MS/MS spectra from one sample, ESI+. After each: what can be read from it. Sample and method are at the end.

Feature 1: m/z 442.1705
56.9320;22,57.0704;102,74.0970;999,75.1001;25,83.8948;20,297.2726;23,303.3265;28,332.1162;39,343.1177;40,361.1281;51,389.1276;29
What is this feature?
Tentative composition C20H28NO10+. Another ion of the same compound would help confirm this. Observed at 3.1 min.
Peak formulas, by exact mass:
m/z 361.1281 C19H21O7+ (CH7NO3 lost)
m/z 57.0704 C4H9+

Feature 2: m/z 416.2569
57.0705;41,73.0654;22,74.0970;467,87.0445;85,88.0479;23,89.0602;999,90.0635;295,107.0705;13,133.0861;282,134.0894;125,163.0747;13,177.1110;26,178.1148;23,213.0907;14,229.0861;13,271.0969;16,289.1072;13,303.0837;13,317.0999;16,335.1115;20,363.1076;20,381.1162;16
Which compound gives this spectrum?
Tentatively Nonaethylene glycol, OCCOCCOCCOCCOCCOCCOCCOCCOCCO (C18H38O10, [M+H]+). What was isolated is the M+1 isotope of that ion. Observed at 3.1 min.

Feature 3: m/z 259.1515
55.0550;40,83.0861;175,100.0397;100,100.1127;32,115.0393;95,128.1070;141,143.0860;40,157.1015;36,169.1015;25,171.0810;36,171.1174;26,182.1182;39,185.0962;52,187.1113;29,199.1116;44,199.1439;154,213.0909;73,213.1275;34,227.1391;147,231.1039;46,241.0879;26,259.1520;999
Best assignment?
Ion formula C11H24NaO5+; adduct and structure open. Another ion of the same compound would help confirm this. Observed at 3.1 min.

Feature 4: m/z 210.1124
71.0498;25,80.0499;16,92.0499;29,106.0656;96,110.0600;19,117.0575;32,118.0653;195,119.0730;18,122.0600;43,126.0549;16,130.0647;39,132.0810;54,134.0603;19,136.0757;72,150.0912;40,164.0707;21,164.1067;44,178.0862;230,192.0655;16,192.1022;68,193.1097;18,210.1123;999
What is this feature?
Likely formula C11H15NO3 ([M+H]+, ion C11H16NO3+). Observed at 3.1 min.
Structure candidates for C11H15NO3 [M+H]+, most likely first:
methyl 5-(1-oxidopyridin-1-ium-3-yl)pentanoate, COC(=O)CCCCc1ccc[n+]([O-])c1: 0.30
not listed: 0.70
Peak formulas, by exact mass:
m/z 210.1123 C11H16NO3+ precursor
m/z 192.1022 C11H14NO2+ (H2O lost)
m/z 178.0862 C10H12NO2+ (CH4O lost)
m/z 164.1067 C10H14NO+ (CH2O2 lost)
m/z 164.0707 C9H10NO2+ (C2H6O lost)
m/z 150.0912 C9H12NO+ (C2H4O2 lost)
m/z 136.0757 C8H10NO+ (C3H6O2 lost)
m/z 134.0603 C8H8NO+ (C3H8O2 lost)
m/z 132.0810 C9H10N+ (C2H6O3 lost)
m/z 130.0647 C9H8N+ (C2H8O3 lost)
m/z 126.0549 C6H8NO2+ (C5H8O lost)
m/z 122.0600 C7H8NO+ (C4H8O2 lost)
m/z 118.0653 C8H8N+ (C3H8O3 lost)
m/z 117.0575 C8H7N+•
m/z 110.0600 C6H8NO+
m/z 106.0656 C7H8N+
m/z 92.0499 C6H6N+
m/z 80.0499 C5H6N+
m/z 71.0498 C4H7O+

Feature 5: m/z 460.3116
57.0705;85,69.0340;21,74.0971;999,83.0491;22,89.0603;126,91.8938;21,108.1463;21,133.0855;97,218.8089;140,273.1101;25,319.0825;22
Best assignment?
Small ions: 89.0603 C4H9O2+, 74.0971 C4H12N+. No formula scored well. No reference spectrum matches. Observed at 3.1 min.

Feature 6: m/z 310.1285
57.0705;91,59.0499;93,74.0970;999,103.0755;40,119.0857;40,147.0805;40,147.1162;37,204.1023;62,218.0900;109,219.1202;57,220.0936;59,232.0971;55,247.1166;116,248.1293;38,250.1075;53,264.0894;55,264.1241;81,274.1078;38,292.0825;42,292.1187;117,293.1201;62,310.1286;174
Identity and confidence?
Likely formula C15H19NO6 ([M+H]+, ion C15H20NO6+). Observed at 3.1 min.
Peak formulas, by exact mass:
m/z 310.1286 C15H20NO6+ precursor
m/z 292.1187 C15H18NO5+ (H2O lost)
m/z 264.1241 C14H18NO4+ (CH2O2 lost)
m/z 250.1075 C13H16NO4+ (C2H4O2 lost)
m/z 232.0971 C13H14NO3+ (C2H6O3 lost)
m/z 204.1023 C12H14NO2+
m/z 103.0755 C5H11O2+
m/z 74.0970 C4H12N+
m/z 59.0499 C3H7O+
m/z 57.0705 C4H9+

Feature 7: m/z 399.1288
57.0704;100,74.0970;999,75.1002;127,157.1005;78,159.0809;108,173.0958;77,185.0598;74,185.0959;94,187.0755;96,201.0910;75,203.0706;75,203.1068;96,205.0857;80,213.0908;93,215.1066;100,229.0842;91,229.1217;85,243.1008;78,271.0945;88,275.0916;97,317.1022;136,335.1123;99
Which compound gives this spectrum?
Likely formula C18H22O10 ([M+H]+, ion C18H23O10+). Much of the strong signal is not assigned to this ion. Observed at 3.1 min.

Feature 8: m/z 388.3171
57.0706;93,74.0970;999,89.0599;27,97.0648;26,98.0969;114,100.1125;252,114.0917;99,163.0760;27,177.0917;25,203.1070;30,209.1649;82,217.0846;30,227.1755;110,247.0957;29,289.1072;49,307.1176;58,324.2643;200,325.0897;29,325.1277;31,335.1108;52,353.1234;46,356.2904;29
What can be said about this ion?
Tentative composition C20H42N3O4+. Observed at 3.1 min.
Peak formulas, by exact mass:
m/z 227.1755 C12H23N2O2+
m/z 209.1649 C12H21N2O+
m/z 114.0917 C6H12NO+
m/z 100.1125 C6H14N+
m/z 98.0969 C6H12N+
m/z 74.0970 C4H12N+
m/z 57.0706 C4H9+

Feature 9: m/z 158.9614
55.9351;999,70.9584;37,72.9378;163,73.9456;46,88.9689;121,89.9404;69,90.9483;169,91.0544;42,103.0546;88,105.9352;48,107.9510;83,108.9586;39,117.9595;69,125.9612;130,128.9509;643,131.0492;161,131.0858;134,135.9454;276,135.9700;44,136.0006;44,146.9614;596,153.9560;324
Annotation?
Likely inorganic or metal-containing ion. Observed at 3.2 min.

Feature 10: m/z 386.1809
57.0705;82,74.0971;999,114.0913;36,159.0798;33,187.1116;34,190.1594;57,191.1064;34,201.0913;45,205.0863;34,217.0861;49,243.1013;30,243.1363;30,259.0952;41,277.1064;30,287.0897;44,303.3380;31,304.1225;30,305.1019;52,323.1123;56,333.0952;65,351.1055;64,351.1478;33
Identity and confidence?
Tentative composition C18H28NO8+. Observed at 3.2 min.
Peak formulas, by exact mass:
m/z 305.1019 C16H17O6+ (C2H11NO2 lost)
m/z 201.0913 C13H13O2+
m/z 190.1594 C13H20N+
m/z 74.0971 C4H12N+
m/z 57.0705 C4H9+

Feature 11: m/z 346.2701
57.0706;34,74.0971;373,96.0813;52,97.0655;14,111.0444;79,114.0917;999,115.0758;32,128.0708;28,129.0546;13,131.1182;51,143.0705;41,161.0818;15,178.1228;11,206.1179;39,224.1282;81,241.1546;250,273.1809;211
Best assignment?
Ranked ion formulas (unconfirmed): C17H36N3O4+ 0.75. Under C17H36N3O4+: assigned ions: 273.1809 C13H25N2O4+, 143.0705 C7H11O3+, 131.1182 C6H15N2O+, 114.0917 C6H12NO+, 111.0444 C6H7O2+, 96.0813 C6H10N+, 74.0971 C4H12N+. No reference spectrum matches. Observed at 3.2 min.

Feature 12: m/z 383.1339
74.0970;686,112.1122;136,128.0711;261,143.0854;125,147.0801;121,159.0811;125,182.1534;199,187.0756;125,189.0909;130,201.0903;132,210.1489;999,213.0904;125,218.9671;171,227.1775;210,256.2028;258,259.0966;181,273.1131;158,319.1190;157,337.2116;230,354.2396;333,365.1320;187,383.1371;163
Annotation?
Likely formula C18H22O9 ([M+H]+, ion C18H23O9+). Much of the strong signal is not assigned to this ion. Observed at 3.2 min.

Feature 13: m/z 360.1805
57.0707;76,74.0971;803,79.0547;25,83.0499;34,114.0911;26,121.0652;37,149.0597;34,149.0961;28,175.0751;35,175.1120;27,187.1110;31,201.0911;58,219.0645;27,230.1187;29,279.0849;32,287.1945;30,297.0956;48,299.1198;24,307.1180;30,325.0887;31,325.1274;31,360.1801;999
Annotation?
Tentative composition C20H26NO5+. Observed at 3.2 min.
Structure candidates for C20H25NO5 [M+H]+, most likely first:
CCN(CC)Cc1c(O)ccc(C(=O)COc2cccc(OC)c2)c1O: 0.38
not listed: 0.62
Peak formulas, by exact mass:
m/z 360.1801 C20H26NO5+ precursor
m/z 201.0911 C13H13O2+
m/z 175.0751 C11H11O2+
m/z 149.0597 C9H9O2+
m/z 121.0652 C8H9O+
m/z 83.0499 C5H7O+
m/z 74.0971 C4H12N+
m/z 57.0707 C4H9+

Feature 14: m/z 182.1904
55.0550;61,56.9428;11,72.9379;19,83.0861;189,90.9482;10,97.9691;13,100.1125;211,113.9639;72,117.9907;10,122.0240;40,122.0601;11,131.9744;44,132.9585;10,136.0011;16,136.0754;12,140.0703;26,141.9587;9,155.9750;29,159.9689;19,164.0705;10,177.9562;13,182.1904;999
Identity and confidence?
Ion formula C12H24N+; adduct and structure open. This scan alone may not settle the call. Observed at 3.2 min.
Peak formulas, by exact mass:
m/z 182.1904 C12H24N+ precursor
m/z 100.1125 C6H14N+ (C6H10 lost)
m/z 83.0861 C6H11+ (C6H13N lost)
m/z 55.0550 C4H7+

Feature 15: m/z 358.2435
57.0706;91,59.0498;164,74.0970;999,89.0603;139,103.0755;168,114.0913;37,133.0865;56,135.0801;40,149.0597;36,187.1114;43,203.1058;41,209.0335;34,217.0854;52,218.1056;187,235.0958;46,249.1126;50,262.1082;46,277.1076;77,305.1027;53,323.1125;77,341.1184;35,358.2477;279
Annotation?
Tentative composition C15H36NO8+. Class: Organooxygen compounds. Observed at 3.2 min.
Peak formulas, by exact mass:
m/z 358.2477 C15H36NO8+ precursor
m/z 187.1114 C13H15O+
m/z 133.0865 C6H13O3+
m/z 103.0755 C5H11O2+
m/z 89.0603 C4H9O2+
m/z 59.0498 C3H7O+
m/z 57.0706 C4H9+

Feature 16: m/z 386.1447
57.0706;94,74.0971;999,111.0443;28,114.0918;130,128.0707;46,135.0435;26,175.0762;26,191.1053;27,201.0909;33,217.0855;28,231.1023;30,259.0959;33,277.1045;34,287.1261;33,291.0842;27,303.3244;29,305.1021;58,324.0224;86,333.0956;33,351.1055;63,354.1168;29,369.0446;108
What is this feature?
Tentative composition C17H24NO9+. This scan alone may not settle the call. Observed at 3.2 min.
Peak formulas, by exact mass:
m/z 305.1021 C16H17O6+ (CH7NO3 lost)
m/z 57.0706 C4H9+

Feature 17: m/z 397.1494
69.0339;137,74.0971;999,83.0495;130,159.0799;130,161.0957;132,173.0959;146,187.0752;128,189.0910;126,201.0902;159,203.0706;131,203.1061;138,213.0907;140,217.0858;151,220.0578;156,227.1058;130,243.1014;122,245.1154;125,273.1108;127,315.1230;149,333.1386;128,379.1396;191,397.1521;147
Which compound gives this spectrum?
Likely formula C19H24O9 ([M+H]+, ion C19H25O9+). Observed at 3.2 min.
Peak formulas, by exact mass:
m/z 397.1521 C19H25O9+ precursor
m/z 379.1396 C19H23O8+ (H2O lost)
m/z 315.1230 C18H19O5+ (CH6O4 lost)
m/z 243.1014 C15H15O3+
m/z 217.0858 C13H13O3+
m/z 213.0907 C14H13O2+
m/z 203.0706 C12H11O3+
m/z 189.0910 C12H13O2+
m/z 187.0752 C12H11O2+
m/z 173.0959 C12H13O+
m/z 161.0957 C11H13O+
m/z 159.0799 C11H11O+
m/z 83.0495 C5H7O+
m/z 69.0339 C4H5O+

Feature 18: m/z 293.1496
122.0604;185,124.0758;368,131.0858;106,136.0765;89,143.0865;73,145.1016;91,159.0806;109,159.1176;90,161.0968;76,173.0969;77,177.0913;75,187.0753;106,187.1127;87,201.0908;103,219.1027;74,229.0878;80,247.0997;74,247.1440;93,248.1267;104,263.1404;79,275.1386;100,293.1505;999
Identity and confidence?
Likely formula C15H20N2O4 ([M+H]+, ion C15H21N2O4+). Observed at 3.2 min.
Peak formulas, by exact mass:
m/z 293.1505 C15H21N2O4+ precursor
m/z 263.1404 C14H19N2O3+ (CH2O lost)
m/z 247.1440 C14H19N2O2+ (CH2O2 lost)
m/z 219.1027 C13H15O3+ (C2H6N2O lost)
m/z 201.0908 C13H13O2+ (C2H8N2O2 lost)
m/z 187.1127 C13H15O+
m/z 187.0753 C12H11O2+
m/z 177.0913 C11H13O2+
m/z 173.0969 C12H13O+
m/z 161.0968 C11H13O+
m/z 159.1176 C12H15+
m/z 159.0806 C11H11O+
m/z 145.1016 C11H13+
m/z 143.0865 C11H11+
m/z 136.0765 C8H10NO+
m/z 131.0858 C10H11+
m/z 124.0758 C7H10NO+
m/z 122.0604 C7H8NO+

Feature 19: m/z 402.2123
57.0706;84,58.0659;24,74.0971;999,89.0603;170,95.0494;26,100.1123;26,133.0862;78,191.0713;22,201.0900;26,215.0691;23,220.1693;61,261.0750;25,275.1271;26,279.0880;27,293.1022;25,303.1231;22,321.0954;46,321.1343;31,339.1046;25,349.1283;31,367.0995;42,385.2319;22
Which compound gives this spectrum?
Ranked ion formulas (unconfirmed): C19H32NO8+ 0.58. Under C19H32NO8+: fragment formulas: 220.1693 C14H22NO+, 133.0862 C6H13O3+, 89.0603 C4H9O2+, 57.0706 C4H9+. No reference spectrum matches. Observed at 3.2 min.

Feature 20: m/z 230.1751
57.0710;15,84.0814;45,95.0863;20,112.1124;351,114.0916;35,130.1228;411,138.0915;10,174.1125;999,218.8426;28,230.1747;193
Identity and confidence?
[M+H]+ of C12H23NO3, probably Icaridin, CCC(C)OC(=O)N1CCCCC1CCO. Class: Piperidines. Observed at 3.2 min.
Structure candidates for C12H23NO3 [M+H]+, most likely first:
Icaridin, CCC(C)OC(=O)N1CCCCC1CCO: 0.81
not listed: 0.19
Peak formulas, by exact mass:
m/z 230.1747 C12H24NO3+ precursor
m/z 174.1125 C8H16NO3+ (*OC(=O)N1CCCCC1CCO)
m/z 130.1228 C7H16NO+ (*N1CCCCC1CCO)
m/z 112.1124 C7H14N+
m/z 84.0814 C5H10N+ tetrahydropyridinium (piperidine type)

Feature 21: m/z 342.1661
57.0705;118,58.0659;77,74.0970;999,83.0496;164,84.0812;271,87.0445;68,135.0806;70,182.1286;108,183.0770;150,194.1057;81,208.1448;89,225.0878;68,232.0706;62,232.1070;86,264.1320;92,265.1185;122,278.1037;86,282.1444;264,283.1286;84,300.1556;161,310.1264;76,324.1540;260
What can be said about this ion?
Tentative composition C15H24N3O6+. This scan alone may not settle the call. Observed at 3.3 min.
Peak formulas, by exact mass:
m/z 300.1556 C13H22N3O5+ (C2H2O lost)
m/z 283.1286 C13H19N2O5+ (C2H5NO lost)
m/z 278.1037 C14H16NO5+ (CH8N2O lost)
m/z 265.1185 C13H17N2O4+ (C2H7NO2 lost)
m/z 225.0878 C10H13N2O4+
m/z 208.1448 C11H18N3O+
m/z 183.0770 C8H11N2O3+
m/z 182.1286 C9H16N3O+
m/z 135.0806 C9H11O+
m/z 87.0445 C4H7O2+
m/z 84.0812 C5H10N+
m/z 83.0496 C5H7O+
m/z 74.0970 C4H12N+
m/z 58.0659 C3H8N+
m/z 57.0705 C4H9+

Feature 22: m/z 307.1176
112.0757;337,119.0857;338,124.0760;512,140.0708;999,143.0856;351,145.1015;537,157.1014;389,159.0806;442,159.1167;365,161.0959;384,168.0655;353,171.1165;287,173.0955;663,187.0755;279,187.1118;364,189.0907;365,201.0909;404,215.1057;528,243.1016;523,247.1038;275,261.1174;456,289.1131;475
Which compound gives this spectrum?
Neutral losses: CH2O2 + H2O to 243.1016. Small ions: 168.0655 C8H10NO3+, 157.1014 C12H13+, 145.1015 C11H13+, 143.0856 C11H11+, 140.0708 C7H10NO2+, 124.0760 C7H10NO+, 119.0857 C9H11+, 112.0757 C6H10NO+. No formula scored well. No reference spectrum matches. Observed at 3.3 min.

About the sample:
Source given for the study: environmental samples
Instrument: Q Exactive
Study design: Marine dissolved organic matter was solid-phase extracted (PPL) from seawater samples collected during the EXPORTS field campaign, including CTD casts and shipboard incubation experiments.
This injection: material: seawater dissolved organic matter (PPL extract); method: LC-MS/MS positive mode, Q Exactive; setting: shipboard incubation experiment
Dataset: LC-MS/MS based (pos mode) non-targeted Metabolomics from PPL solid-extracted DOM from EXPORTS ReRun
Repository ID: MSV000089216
